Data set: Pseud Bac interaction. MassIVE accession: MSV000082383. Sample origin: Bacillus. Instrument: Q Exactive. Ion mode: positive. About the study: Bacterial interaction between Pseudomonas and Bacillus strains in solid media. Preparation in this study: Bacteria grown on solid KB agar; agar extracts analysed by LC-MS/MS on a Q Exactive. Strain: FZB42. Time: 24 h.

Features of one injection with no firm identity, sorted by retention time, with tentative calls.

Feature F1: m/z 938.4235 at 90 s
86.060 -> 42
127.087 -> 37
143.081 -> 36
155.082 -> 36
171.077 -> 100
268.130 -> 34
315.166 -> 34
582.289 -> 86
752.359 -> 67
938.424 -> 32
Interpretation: Ion formula probably C39H60N11O16+. Confidence 0.67.
Peaks:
  938.424 C39H60N11O16+ (precursor)
  171.077 C7H11N2O3+
  143.081 C6H11N2O2+
  86.060 C4H8NO+

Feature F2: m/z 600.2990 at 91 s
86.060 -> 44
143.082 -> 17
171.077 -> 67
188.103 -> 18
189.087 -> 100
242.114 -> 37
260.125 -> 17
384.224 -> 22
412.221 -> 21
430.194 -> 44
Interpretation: C25H42N7O10+; most likely C25H41N7O10 as [M+H]+. No structure assigned. Confidence 0.80.
Peaks:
  430.194 C17H28N5O8+
  189.087 C7H13N2O4+
  188.103 C7H14N3O3+
  171.077 C7H11N2O3+
  143.082 C6H11N2O2+
  86.060 C4H8NO+

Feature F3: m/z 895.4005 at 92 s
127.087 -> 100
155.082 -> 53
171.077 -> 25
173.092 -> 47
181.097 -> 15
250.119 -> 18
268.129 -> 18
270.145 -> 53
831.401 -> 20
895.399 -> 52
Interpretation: [M+H]+ of C38H58N10O13S; a weak lead is CSCCC(NC(=O)C1CCCN1C(=O)CNC(=O)C1CC(O)CN1C(=O)C1CCCN1C(=O)CNC(=O)C1CC(O)CN1C(=O)C1CCCN1C(=O)CN)C(=O)NCC(=O)O or something close to it. Confidence 0.52.
Peaks:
  895.399 C38H59N10O13S+ (precursor)
  173.092 C7H13N2O3+
  171.077 C7H11N2O3+

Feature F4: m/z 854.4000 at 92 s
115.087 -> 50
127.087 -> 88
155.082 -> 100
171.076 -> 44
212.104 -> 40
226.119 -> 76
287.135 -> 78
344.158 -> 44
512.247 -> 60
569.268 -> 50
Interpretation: Small ions: 171.076 C7H11N2O3+, 115.087 C5H11N2O+.

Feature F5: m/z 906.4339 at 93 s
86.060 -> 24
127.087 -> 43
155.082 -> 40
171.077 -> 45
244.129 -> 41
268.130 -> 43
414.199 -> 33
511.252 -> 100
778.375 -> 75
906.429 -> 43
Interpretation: Ion formula probably C39H60N11O14+. Confidence 0.52.
Peaks:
  906.429 C39H60N11O14+ (precursor)
  244.129 C10H18N3O4+
  171.077 C7H11N2O3+
  86.060 C4H8NO+

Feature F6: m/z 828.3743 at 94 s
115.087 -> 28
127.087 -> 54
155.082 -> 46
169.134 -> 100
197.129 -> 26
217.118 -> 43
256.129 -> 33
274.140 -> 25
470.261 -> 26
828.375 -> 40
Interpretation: Ion formula probably C34H54N9O15+. Confidence 0.59.
Peaks:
  828.375 C34H54N9O15+ (precursor)
  256.129 C11H18N3O4+
  217.118 C9H17N2O4+
  197.129 C10H17N2O2+
  169.134 C9H17N2O+
  115.087 C5H11N2O+

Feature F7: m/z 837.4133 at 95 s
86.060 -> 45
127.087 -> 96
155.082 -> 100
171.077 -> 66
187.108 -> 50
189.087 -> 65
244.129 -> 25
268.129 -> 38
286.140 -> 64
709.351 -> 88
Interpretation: Ion formula probably C36H57N10O13+. This scan alone may not settle the call. Confidence 0.72.
Peaks:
  286.140 C12H20N3O5+
  268.129 C12H18N3O4+
  244.129 C10H18N3O4+
  189.087 C7H13N2O4+
  187.108 C8H15N2O3+
  171.077 C7H11N2O3+
  86.060 C4H8NO+

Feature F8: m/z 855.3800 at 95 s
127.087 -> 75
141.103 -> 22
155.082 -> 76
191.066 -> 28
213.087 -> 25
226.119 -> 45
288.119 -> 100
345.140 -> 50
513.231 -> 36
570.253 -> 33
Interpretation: Small ions: 141.103 C7H13N2O+.

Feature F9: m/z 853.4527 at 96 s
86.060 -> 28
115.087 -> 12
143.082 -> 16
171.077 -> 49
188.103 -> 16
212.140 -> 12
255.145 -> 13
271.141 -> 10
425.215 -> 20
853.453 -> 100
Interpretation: Ion formula probably C36H61N12O12+. Confidence 0.63.
Peaks:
  853.453 C36H61N12O12+ (precursor)
  212.140 C10H18N3O2+
  188.103 C7H14N3O3+
  171.077 C7H11N2O3+
  143.082 C6H11N2O2+
  115.087 C5H11N2O+
  86.060 C4H8NO+

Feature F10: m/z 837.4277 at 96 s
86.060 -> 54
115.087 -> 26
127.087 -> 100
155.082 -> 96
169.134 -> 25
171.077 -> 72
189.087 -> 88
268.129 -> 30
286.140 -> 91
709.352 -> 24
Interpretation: Small ions: 171.077 C7H11N2O3+, 169.134 C9H17N2O+, 115.087 C5H11N2O+, 86.060 C4H8NO+.

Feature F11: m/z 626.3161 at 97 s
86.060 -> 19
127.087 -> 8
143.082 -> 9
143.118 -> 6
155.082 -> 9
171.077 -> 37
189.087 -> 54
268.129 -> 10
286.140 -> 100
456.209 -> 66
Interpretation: C27H44N7O10+; most likely C27H43N7O10 as [M+H]+. No structure assigned. Confidence 0.86.
Peaks:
  456.209 C19H30N5O8+
  286.140 C12H20N3O5+
  268.129 C12H18N3O4+
  189.087 C7H13N2O4+
  171.077 C7H11N2O3+
  143.118 C7H15N2O+
  143.082 C6H11N2O2+
  86.060 C4H8NO+

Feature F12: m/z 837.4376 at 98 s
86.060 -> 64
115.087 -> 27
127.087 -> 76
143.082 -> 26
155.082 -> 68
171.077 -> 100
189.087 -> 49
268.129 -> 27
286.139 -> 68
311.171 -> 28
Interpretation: Small ions: 171.077 C7H11N2O3+, 115.087 C5H11N2O+, 86.060 C4H8NO+.

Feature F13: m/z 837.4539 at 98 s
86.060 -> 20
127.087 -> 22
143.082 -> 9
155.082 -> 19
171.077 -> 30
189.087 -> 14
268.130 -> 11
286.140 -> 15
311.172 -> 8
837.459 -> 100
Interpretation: C36H61N12O11+; most likely C36H60N12O11 as [M+H]+. No structure assigned. This scan alone may not settle the call. Confidence 0.74.
Peaks:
  837.459 C36H61N12O11+ (precursor)
  286.140 C12H20N3O5+
  189.087 C7H13N2O4+
  171.077 C7H11N2O3+
  143.082 C6H11N2O2+
  86.060 C4H8NO+

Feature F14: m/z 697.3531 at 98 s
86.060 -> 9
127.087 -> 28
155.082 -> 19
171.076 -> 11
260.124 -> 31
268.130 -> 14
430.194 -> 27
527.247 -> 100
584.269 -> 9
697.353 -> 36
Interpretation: C30H49N8O11+; most likely C30H48N8O11 as [M+H]+. No structure assigned. Confidence 0.81.
Peaks:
  697.353 C30H49N8O11+ (precursor)
  584.269 C24H38N7O10+
  430.194 C17H28N5O8+
  260.124 C10H18N3O5+
  171.076 C7H11N2O3+
  86.060 C4H8NO+

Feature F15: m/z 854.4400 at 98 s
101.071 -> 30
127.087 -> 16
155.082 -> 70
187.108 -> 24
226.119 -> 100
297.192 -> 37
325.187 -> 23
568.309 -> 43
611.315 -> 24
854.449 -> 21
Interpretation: Ion formula probably C36H60N11O13+. This ion alone may not settle the call. Confidence 0.54.
Peaks:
  226.119 C10H16N3O3+
  187.108 C8H15N2O3+
  101.071 C4H9N2O+

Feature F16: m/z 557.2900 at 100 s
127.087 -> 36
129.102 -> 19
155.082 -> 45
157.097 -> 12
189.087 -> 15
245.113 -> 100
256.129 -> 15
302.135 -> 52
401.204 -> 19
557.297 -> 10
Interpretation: Small ions: 157.097 C7H13N2O2+, 129.102 C6H13N2O+.

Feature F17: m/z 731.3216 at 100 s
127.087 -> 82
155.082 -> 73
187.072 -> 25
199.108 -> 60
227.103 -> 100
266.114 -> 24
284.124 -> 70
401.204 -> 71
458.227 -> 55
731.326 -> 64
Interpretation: Ranked ion formulas (unconfirmed): C33H51N2O16+ (96% of fragment height).

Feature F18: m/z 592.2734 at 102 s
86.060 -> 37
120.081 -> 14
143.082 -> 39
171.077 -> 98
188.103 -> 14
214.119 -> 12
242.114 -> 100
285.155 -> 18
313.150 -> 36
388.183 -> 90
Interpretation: C26H38N7O9+; most likely C26H37N7O9 as [M+H]+. No structure assigned. Confidence 0.82.
Peaks:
  388.183 C15H26N5O7+
  242.114 C10H16N3O4+
  214.119 C9H16N3O3+
  188.103 C7H14N3O3+
  171.077 C7H11N2O3+
  143.082 C6H11N2O2+
  120.081 C8H10N+
  86.060 C4H8NO+
Ranked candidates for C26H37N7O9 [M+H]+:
  CC(NC(=O)CNC(=O)C1CC(O)CN1C(=O)C(Cc1ccccc1)NC(=O)CN)C(=O)NC(C)C(=O)NCC(=O)O (in silico): 15%
  none of these: 85%

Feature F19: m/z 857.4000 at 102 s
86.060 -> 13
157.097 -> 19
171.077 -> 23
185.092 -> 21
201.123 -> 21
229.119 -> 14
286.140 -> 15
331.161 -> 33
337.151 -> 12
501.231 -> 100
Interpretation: C35H57N10O15+; most likely C35H56N10O15 as [M+H]+. No structure assigned. Confidence 0.77.
Peaks:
  286.140 C12H20N3O5+
  229.119 C10H17N2O4+
  201.123 C9H17N2O3+
  185.092 C8H13N2O3+
  171.077 C7H11N2O3+
  157.097 C7H13N2O2+
  86.060 C4H8NO+

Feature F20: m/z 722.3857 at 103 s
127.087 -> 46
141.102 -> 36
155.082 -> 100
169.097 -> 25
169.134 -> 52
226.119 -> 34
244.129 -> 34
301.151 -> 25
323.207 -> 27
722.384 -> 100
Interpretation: C32H52N9O10+; most likely C32H51N9O10 as [M+H]+. No structure assigned. Confidence 0.78.
Peaks:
  722.384 C32H52N9O10+ (precursor)
  244.129 C10H18N3O4+
  226.119 C10H16N3O3+
  169.134 C9H17N2O+
  169.097 C8H13N2O2+
  141.102 C7H13N2O+

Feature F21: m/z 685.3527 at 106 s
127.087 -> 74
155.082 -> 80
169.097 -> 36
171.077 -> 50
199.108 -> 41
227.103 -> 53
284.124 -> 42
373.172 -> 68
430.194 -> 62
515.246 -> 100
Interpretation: Ion formula probably C29H49N8O11+. Confidence 0.67.
Peaks:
  515.246 C21H35N6O9+
  430.194 C17H28N5O8+
  227.103 C10H15N2O4+
  199.108 C9H15N2O3+
  171.077 C7H11N2O3+
  169.097 C8H13N2O2+

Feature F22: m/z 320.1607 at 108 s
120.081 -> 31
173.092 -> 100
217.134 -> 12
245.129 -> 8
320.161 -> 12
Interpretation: Likely Phe-Pro-Gly, NC(Cc1ccccc1)C(=O)N1CCCC1C(=O)NCC(=O)O or a close isomer (C16H21N3O4, [M+H]+). Confidence 0.81.
Peaks:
  320.161 C16H22N3O4+ (precursor)
  245.129 C14H17N2O2+
  217.134 C13H17N2O+
  173.092 C7H13N2O3+
  120.081 C8H10N+
Ranked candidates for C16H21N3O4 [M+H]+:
  Phe-Pro-Gly, NC(Cc1ccccc1)C(=O)N1CCCC1C(=O)NCC(=O)O: 81%
  none of these: 19%

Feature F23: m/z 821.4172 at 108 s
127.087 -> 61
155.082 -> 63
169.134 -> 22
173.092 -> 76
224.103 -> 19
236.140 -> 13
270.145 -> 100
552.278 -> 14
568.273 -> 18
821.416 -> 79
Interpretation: Ion formula probably C36H57N10O12+. Confidence 0.52.
Peaks:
  821.416 C36H57N10O12+ (precursor)
  270.145 C12H20N3O4+
  236.140 C12H18N3O2+
  224.103 C10H14N3O3+
  173.092 C7H13N2O3+
  169.134 C9H17N2O+

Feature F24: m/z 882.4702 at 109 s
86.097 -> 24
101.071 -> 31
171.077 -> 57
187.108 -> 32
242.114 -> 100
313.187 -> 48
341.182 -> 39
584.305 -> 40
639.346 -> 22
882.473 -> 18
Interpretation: Small ions: 171.077 C7H11N2O3+, 101.071 C4H9N2O+, 86.097 C5H12N+.

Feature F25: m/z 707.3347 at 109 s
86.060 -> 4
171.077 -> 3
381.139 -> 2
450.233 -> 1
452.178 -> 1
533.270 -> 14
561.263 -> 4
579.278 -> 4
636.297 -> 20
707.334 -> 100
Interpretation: Ion formula probably C29H48N8NaO11+. Confidence 0.82.
Peaks:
  707.334 C29H48N8NaO11+ (precursor)
  171.077 C7H11N2O3+
  86.060 C4H8NO+

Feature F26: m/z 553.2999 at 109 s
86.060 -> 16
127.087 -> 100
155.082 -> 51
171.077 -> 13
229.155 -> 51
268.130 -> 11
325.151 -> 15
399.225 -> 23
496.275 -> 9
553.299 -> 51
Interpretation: C25H41N6O8+; most likely C25H40N6O8 as [M+H]+. No structure assigned. This scan alone may not settle the call. Confidence 0.84.
Peaks:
  553.299 C25H41N6O8+ (precursor)
  496.275 C23H38N5O7+
  399.225 C18H31N4O6+
  325.151 C14H21N4O5+
  268.130 C12H18N3O4+
  229.155 C11H21N2O3+
  171.077 C7H11N2O3+
  86.060 C4H8NO+
Ranked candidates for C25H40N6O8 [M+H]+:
  CCC(C)C(NC(=O)C1CCCN1C(=O)CNC(=O)C1CC(O)CN1C(=O)C1CCCN1C(=O)CN)C(=O)O (in silico): 7%
  CC(C)CC(NC(=O)C1CCCN1C(=O)CNC(=O)C1CC(O)CN1C(=O)C1CCCN1C(=O)CN)C(=O)O (in silico): 3%
  none of these: 90%

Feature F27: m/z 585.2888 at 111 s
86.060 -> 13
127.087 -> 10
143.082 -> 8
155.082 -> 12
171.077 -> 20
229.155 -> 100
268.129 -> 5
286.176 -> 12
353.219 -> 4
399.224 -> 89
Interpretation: C25H41N6O10+; most likely C25H40N6O10 as [M+H]+. No structure assigned. Confidence 0.76.
Peaks:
  286.176 C13H24N3O4+
  268.129 C12H18N3O4+
  229.155 C11H21N2O3+
  171.077 C7H11N2O3+
  143.082 C6H11N2O2+
  86.060 C4H8NO+

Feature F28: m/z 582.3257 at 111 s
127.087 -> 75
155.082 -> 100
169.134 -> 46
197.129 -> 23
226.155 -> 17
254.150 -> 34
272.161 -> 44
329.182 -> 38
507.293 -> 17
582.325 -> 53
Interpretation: C26H44N7O8+; most likely C26H43N7O8 as [M+H]+. No structure assigned. This scan alone may not settle the call. Confidence 0.88.
Peaks:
  582.325 C26H44N7O8+ (precursor)
  507.293 C24H39N6O6+
  329.182 C14H25N4O5+
  272.161 C12H22N3O4+
  254.150 C12H20N3O3+
  226.155 C11H20N3O2+
  197.129 C10H17N2O2+
  169.134 C9H17N2O+
Ranked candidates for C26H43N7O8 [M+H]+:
  CC(C)C(NC(=O)C1CCCN1C(=O)CN)C(=O)NCC(=O)N1CCCC1C(=O)NC(C(=O)NCC(=O)O)C(C)C (in silico): 15%
  none of these: 85%

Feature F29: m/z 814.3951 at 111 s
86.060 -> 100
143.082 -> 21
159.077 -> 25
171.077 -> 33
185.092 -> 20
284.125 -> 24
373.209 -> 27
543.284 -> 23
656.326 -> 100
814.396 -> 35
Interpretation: Small ions: 171.077 C7H11N2O3+, 159.077 C6H11N2O3+, 143.082 C6H11N2O2+, 86.060 C4H8NO+.

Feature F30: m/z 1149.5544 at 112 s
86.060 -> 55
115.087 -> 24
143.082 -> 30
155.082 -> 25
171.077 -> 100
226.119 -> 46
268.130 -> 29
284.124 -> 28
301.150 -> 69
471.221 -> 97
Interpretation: Small ions: 171.077 C7H11N2O3+, 143.082 C6H11N2O2+, 115.087 C5H11N2O+, 86.060 C4H8NO+.

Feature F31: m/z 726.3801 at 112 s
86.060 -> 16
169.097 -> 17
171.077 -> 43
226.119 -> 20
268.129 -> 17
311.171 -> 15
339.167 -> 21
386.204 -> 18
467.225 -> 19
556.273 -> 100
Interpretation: C31H52N9O11+; most likely C31H51N9O11 as [M+H]+. No structure assigned. This scan alone may not settle the call. Confidence 0.77.
Peaks:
  226.119 C10H16N3O3+
  171.077 C7H11N2O3+
  169.097 C8H13N2O2+
  86.060 C4H8NO+

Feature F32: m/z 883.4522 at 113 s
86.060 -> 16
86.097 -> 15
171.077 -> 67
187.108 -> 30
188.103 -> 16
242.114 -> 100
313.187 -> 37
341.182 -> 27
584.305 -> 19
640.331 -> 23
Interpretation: Ion formula probably C38H63N10O14+. Confidence 0.52.
Peaks:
  188.103 C7H14N3O3+
  187.108 C8H15N2O3+
  171.077 C7H11N2O3+
  86.097 C5H12N+
  86.060 C4H8NO+

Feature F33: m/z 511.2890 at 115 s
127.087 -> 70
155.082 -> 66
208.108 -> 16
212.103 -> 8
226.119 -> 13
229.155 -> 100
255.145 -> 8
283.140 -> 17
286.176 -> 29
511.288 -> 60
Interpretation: C23H39N6O7+; most likely C23H38N6O7 as [M+H]+. No structure assigned. Confidence 0.77.
Peaks:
  511.288 C23H39N6O7+ (precursor)
  286.176 C13H24N3O4+
  283.140 C12H19N4O4+
  229.155 C11H21N2O3+
  226.119 C10H16N3O3+
  212.103 C9H14N3O3+
  208.108 C10H14N3O2+

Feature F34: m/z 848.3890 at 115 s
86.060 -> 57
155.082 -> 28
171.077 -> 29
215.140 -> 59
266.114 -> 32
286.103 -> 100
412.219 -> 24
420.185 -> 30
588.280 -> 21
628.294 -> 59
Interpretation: Small ions: 171.077 C7H11N2O3+, 86.060 C4H8NO+.
